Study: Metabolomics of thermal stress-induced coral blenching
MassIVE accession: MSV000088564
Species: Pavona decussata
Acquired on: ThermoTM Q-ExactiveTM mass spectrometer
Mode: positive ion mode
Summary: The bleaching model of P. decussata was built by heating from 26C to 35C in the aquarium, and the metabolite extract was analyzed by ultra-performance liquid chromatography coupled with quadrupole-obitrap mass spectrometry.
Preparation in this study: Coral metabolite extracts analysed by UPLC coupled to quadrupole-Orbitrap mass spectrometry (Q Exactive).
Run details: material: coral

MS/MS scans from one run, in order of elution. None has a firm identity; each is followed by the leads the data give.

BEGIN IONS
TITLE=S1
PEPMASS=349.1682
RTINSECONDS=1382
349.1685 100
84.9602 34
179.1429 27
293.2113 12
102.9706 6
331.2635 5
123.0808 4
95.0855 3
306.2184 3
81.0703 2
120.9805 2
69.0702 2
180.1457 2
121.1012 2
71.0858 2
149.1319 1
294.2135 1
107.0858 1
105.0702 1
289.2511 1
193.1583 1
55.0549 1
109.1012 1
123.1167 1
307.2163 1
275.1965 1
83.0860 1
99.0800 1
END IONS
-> Small ions: 123.0808 C8H11O+, 121.1012 C9H13+, 95.0855 C7H11+, 81.0703 C6H9+, 69.0702 C5H9+. Formula: undetermined. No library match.

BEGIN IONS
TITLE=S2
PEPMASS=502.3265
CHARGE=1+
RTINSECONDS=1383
104.1072 100 C5H14NO+
443.2532 90 C21H41NaO6P+
502.3268 35 precursor
86.0968 19 C5H12N+
444.2564 10
146.9819 3
105.1106 3
END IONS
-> Ion C24H50NNaO6P+, likely [M+Na]+ of C24H50NO6P; structure open.

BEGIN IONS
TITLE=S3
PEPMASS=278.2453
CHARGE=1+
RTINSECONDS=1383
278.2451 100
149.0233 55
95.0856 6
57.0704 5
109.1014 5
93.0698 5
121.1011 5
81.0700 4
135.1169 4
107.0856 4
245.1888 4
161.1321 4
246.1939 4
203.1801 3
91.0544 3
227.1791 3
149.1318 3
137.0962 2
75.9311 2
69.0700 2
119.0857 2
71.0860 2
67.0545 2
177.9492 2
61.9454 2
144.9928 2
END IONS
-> Ion formula probably C16H33NNaO+. This ion alone may not settle the call.
